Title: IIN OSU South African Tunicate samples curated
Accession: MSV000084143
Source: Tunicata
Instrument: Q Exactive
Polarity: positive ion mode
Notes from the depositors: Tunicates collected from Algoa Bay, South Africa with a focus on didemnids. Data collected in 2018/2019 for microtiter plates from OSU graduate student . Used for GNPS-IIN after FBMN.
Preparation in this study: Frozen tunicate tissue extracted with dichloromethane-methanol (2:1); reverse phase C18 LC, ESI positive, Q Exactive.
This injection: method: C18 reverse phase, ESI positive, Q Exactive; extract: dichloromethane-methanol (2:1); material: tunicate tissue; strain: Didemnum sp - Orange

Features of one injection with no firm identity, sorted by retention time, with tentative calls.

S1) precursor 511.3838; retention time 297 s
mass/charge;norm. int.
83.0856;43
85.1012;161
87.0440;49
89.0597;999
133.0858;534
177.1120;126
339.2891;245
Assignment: Tentatively CCCCCCCCCCOCCOCCOCCOCCOCCOCCOCCOCCO or a related isomer (C26H54O9, [M+H]+). Class: Organooxygen compounds.
Ranked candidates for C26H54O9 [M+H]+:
  CCCCCCCCCCOCCOCCOCCOCCOCCOCCOCCOCCO, p=59%
  not listed, p=41%
Fragment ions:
  83.0856 C6H11+
  85.1012 C6H13+
  87.0440 C4H7O2+
  89.0597 C4H9O2+

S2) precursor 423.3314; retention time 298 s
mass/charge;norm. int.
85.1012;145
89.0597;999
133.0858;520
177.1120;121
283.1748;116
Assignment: Tentatively CCCCCCCCCCOCCOCCOCCOCCOCCOCCO or a related isomer (C22H46O7, [M+H]+). Class: Organooxygen compounds.
Ranked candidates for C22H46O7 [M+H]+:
  CCCCCCCCCCOCCOCCOCCOCCOCCOCCO, p=63%
  CCCCCC(CCC)COCCOCCOCCOCCOCCOCCO, p=5%
  not listed, p=32%
Fragment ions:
  85.1012 C6H13+
  89.0597 C4H9O2+
  283.1748 C12H27O7+ (loss of C10H20)

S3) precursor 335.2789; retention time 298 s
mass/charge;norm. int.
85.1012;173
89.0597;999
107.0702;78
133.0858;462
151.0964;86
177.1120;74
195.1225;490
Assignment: Tentatively 2-[2-[2-(2-decoxyethoxy)ethoxy]ethoxy]ethanol, CCCCCCCCCCOCCOCCOCCOCCO or a related isomer (C18H38O5, [M+H]+). Class: Organooxygen compounds.
Ranked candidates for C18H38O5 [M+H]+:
  2-[2-[2-(2-decoxyethoxy)ethoxy]ethoxy]ethanol, CCCCCCCCCCOCCOCCOCCOCCO, p=56%
  2-[2-[2-[2-(3-methylnonoxy)ethoxy]ethoxy]ethoxy]ethanol, CCCCCCC(C)CCOCCOCCOCCOCCO, p=6%
  2-[2-[2-[2-(2-methylnonoxy)ethoxy]ethoxy]ethoxy]ethanol, CCCCCCCC(C)COCCOCCOCCOCCO, p=3%
  not listed, p=35%
Fragment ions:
  85.1012 C6H13+
  107.0702 C4H11O3+
  151.0964 C6H15O4+ (loss of C12H24O)
  195.1225 C8H19O5+ (loss of C10H20)

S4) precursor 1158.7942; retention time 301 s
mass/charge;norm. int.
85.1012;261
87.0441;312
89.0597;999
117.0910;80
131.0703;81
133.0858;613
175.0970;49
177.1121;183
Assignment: By mass alone: 131.0703 C6H11O3+, 117.0910 C6H13O2+, 89.0597 C4H9O2+, 87.0441 C4H7O2+, 85.1012 C6H13+. Often a marker: 89.0597 (polyethylene glycol unit); isomers are possible.

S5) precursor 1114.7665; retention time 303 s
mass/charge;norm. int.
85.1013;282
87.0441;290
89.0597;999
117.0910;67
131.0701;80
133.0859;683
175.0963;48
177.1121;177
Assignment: Best ion formula, uncertain: C53H112NO22+.
Ranked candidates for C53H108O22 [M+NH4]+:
  CCCCCCCCCCCOCCOCCOCCOCCOCCOCCOCCOCCOCCOCCOCCOCCOCCOCCOCCOCCOCCOCCOCCOCCOCCO, p=32%
  not listed, p=68%
Fragment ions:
  85.1013 C6H13+
  87.0441 C4H7O2+
  89.0597 C4H9O2+
  117.0910 C6H13O2+
  131.0701 C6H11O3+
  175.0963 C8H15O4+

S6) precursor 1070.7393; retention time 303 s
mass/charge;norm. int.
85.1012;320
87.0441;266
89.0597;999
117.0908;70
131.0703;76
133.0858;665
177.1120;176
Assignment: C51H108NO21+; most likely C51H104O21 as [M+NH4]+. No structure assigned.
Ranked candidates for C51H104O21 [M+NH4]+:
  CCCCCCCCCCCOCCOCCOCCOCCOCCOCCOCCOCCOCCOCCOCCOCCOCCOCCOCCOCCOCCOCCOCCOCCO, p=30%
  not listed, p=70%
Fragment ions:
  85.1012 C6H13+
  87.0441 C4H7O2+
  89.0597 C4H9O2+
  117.0908 C6H13O2+
  131.0703 C6H11O3+

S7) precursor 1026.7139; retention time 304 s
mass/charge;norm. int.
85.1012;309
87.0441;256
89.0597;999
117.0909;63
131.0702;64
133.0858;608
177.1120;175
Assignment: Best ion formula, uncertain: C49H104NO20+.
Ranked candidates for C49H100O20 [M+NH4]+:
  CCCCCCCCCCCOCCOCCOCCOCCOCCOCCOCCOCCOCCOCCOCCOCCOCCOCCOCCOCCOCCOCCOCCO, p=45%
  not listed, p=55%
Fragment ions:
  85.1012 C6H13+
  87.0441 C4H7O2+
  89.0597 C4H9O2+
  117.0909 C6H13O2+
  131.0702 C6H11O3+

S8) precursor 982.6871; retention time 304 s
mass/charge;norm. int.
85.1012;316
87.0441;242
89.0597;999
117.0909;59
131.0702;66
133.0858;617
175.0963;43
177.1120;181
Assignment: C47H100NO19+; most likely C47H96O19 as [M+NH4]+. No structure assigned.
Ranked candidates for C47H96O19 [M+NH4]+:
  CCCCCCCCCCCOCCOCCOCCOCCOCCOCCOCCOCCOCCOCCOCCOCCOCCOCCOCCOCCOCCOCCO, p=44%
  not listed, p=56%
Fragment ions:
  85.1012 C6H13+
  87.0441 C4H7O2+
  89.0597 C4H9O2+
  117.0909 C6H13O2+
  131.0702 C6H11O3+
  175.0963 C8H15O4+

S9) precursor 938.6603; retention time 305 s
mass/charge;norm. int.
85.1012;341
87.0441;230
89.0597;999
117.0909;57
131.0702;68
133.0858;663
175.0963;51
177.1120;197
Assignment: Tentatively CCCCCCCCCCCOCCOCCOCCOCCOCCOCCOCCOCCOCCOCCOCCOCCOCCOCCOCCOCCOCCO or a related isomer (C45H92O18, [M+NH4]+). Class: Organooxygen compounds.
Ranked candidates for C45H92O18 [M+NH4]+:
  CCCCCCCCCCCOCCOCCOCCOCCOCCOCCOCCOCCOCCOCCOCCOCCOCCOCCOCCOCCOCCO, p=53%
  not listed, p=47%
Fragment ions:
  85.1012 C6H13+
  87.0441 C4H7O2+
  89.0597 C4H9O2+
  117.0909 C6H13O2+
  131.0702 C6H11O3+
  175.0963 C8H15O4+

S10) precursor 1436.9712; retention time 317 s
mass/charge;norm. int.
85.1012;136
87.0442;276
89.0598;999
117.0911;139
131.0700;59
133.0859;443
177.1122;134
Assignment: By mass alone: 117.0911 C6H13O2+, 89.0598 C4H9O2+, 87.0442 C4H7O2+, 85.1012 C6H13+. Often a marker: 89.0598 (polyethylene glycol unit); isomers are possible.

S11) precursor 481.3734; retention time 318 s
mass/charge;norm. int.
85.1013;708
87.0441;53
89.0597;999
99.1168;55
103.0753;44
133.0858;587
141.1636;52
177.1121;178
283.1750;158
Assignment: C25H53O8+; most likely C25H52O8 as [M+H]+. No structure assigned. Class: Organooxygen compounds.
Ranked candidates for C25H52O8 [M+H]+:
  CCCCCCCCCCOCCOCCOCCOCCOCCOCCOCCOC, p=6%
  CCCCCCCCCCOCCOCCOCC(C)OCCOCCOCCOCCO (in silico), p=6%
  not listed, p=88%
Fragment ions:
  85.1013 C6H13+
  87.0441 C4H7O2+
  89.0597 C4H9O2+
  99.1168 C7H15+
  103.0753 C5H11O2+
  141.1636 C10H21+
  283.1750 C12H27O7+ (loss of C13H26O)

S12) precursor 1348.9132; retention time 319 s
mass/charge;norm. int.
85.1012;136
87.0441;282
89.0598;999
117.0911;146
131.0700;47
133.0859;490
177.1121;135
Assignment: By mass alone: 117.0911 C6H13O2+, 89.0598 C4H9O2+, 87.0441 C4H7O2+, 85.1012 C6H13+. Often a marker: 89.0598 (polyethylene glycol unit); isomers are possible.

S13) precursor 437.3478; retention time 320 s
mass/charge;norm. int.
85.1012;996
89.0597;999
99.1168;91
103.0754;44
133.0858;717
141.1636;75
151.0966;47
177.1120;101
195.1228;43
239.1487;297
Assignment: Tentatively CCCCCCCCCCCOCCOCCOCCOCCOCCOCCO or a related isomer (C23H48O7, [M+H]+). Class: Organooxygen compounds.
Ranked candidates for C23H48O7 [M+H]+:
  CCCCCCCCCCCOCCOCCOCCOCCOCCOCCO, p=56%
  not listed, p=44%
Fragment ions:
  85.1012 C6H13+
  89.0597 C4H9O2+
  99.1168 C7H15+
  103.0754 C5H11O2+
  141.1636 C10H21+
  151.0966 C6H15O4+
  195.1228 C8H19O5+
  239.1487 C10H23O6+ (loss of C13H26O)

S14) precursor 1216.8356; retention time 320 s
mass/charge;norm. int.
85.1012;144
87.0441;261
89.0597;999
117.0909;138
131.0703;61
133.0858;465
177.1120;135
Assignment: Tentatively CCCCCCCCCCCCOCCOCCOCCOCCOCCOCCOCCOCCOCCOCCOCCOCCOCCOCCOCCOCCOCCOCCOCCOCCOCCOCCOCCO or a related isomer (C58H118O24, [M+NH4]+).
Ranked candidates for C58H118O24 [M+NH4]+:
  CCCCCCCCCCCCOCCOCCOCCOCCOCCOCCOCCOCCOCCOCCOCCOCCOCCOCCOCCOCCOCCOCCOCCOCCOCCOCCOCCO, p=68%
  not listed, p=32%
Fragment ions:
  85.1012 C6H13+
  87.0441 C4H7O2+
  89.0597 C4H9O2+
  117.0909 C6H13O2+
  131.0703 C6H11O3+

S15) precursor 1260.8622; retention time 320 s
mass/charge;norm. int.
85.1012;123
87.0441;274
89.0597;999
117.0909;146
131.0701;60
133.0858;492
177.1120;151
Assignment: By mass alone: 131.0701 C6H11O3+, 117.0909 C6H13O2+, 89.0597 C4H9O2+, 87.0441 C4H7O2+, 85.1012 C6H13+. Often a marker: 89.0597 (polyethylene glycol unit); isomers are possible.

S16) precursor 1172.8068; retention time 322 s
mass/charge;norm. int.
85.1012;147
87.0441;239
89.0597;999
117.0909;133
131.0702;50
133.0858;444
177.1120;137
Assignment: By mass alone: 117.0909 C6H13O2+, 89.0597 C4H9O2+, 87.0441 C4H7O2+, 85.1012 C6H13+. Often a marker: 89.0597 (polyethylene glycol unit); isomers are possible.

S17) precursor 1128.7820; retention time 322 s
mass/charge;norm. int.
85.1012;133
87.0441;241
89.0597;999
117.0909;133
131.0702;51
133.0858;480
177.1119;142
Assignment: Tentatively CCCCCCCCCCCCOCCOCCOCCOCCOCCOCCOCCOCCOCCOCCOCCOCCOCCOCCOCCOCCOCCOCCOCCOCCOCCO or a related isomer (C54H110O22, [M+NH4]+). Class: Organooxygen compounds.
Ranked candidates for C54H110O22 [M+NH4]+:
  CCCCCCCCCCCCOCCOCCOCCOCCOCCOCCOCCOCCOCCOCCOCCOCCOCCOCCOCCOCCOCCOCCOCCOCCOCCO, p=31%
  CCCCCCCCCCOCCOCCOCCOCCOCCOCCOCCOCCOCCOCCOCCOCCOCCOCCOCCOCCOCCOCCOCCOCCOCCOCC (in silico), p=4%
  CCCCCCCCCCCCOC(C)OCCOCCOCCOCCOCCOCCOCCOCCOCCOCCOCCOCCOCCOCCOCCOCCOCCOCCOCCOCCO (in silico), p=3%
  not listed, p=62%
Fragment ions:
  85.1012 C6H13+
  87.0441 C4H7O2+
  89.0597 C4H9O2+
  117.0909 C6H13O2+
  131.0702 C6H11O3+

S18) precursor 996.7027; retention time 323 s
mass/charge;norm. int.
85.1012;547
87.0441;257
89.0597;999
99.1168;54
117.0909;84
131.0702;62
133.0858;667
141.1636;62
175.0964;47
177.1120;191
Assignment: C48H102NO19+; most likely C48H98O19 as [M+NH4]+. No structure assigned.
Ranked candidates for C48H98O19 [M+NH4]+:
  CCCCCCCCCCCCOCCOCCOCCOCCOCCOCCOCCOCCOCCOCCOCCOCCOCCOCCOCCOCCOCCOCCO, p=30%
  not listed, p=70%
Fragment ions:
  85.1012 C6H13+
  87.0441 C4H7O2+
  89.0597 C4H9O2+
  99.1168 C7H15+
  117.0909 C6H13O2+
  131.0702 C6H11O3+
  141.1636 C10H21+
  175.0964 C8H15O4+

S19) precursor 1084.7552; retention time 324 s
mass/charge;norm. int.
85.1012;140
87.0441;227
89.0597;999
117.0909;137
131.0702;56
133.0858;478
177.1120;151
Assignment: C52H110NO21+; most likely C52H106O21 as [M+NH4]+. No structure assigned.
Ranked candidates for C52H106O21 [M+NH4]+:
  CCCCCCCCCCCCOCCOCCOCCOCCOCCOCCOCCOCCOCCOCCOCCOCCOCCOCCOCCOCCOCCOCCOCCOCCO, p=43%
  not listed, p=57%
Fragment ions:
  85.1012 C6H13+
  87.0441 C4H7O2+
  89.0597 C4H9O2+
  117.0909 C6H13O2+
  131.0702 C6H11O3+

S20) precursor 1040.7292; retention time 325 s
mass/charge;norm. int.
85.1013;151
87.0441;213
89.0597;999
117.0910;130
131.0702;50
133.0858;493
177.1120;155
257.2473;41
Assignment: Tentatively CCCCCCCCCCCCOCCOCCOCCOCCOCCOCCOCCOCCOCCOCCOCCOCCOCCOCCOCCOCCOCCOCCOCCO or a related isomer (C50H102O20, [M+NH4]+).
Ranked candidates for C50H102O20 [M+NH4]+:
  CCCCCCCCCCCCOCCOCCOCCOCCOCCOCCOCCOCCOCCOCCOCCOCCOCCOCCOCCOCCOCCOCCOCCO, p=52%
  not listed, p=48%
Fragment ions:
  85.1013 C6H13+
  87.0441 C4H7O2+
  89.0597 C4H9O2+
  117.0910 C6H13O2+
  131.0702 C6H11O3+
  257.2473 C16H33O2+

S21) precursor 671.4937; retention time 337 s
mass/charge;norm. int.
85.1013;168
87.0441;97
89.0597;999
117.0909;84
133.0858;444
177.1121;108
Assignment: Best ion formula, uncertain: C34H71O12+. Class: Organooxygen compounds.
Fragment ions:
  85.1013 C6H13+
  87.0441 C4H7O2+
  89.0597 C4H9O2+
  117.0909 C6H13O2+

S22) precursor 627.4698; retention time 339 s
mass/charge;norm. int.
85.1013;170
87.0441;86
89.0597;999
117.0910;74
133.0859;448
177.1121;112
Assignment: Tentatively CCCCCCCCCCCCOCCOCCOCCOCCOCCOCCOCCOCCOCCOCCO or a related isomer (C32H66O11, [M+H]+). Class: Organooxygen compounds.
Ranked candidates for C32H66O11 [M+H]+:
  CCCCCCCCCCCCOCCOCCOCCOCCOCCOCCOCCOCCOCCOCCO, p=56%
  not listed, p=44%
Fragment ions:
  85.1013 C6H13+
  87.0441 C4H7O2+
  89.0597 C4H9O2+
  117.0910 C6H13O2+
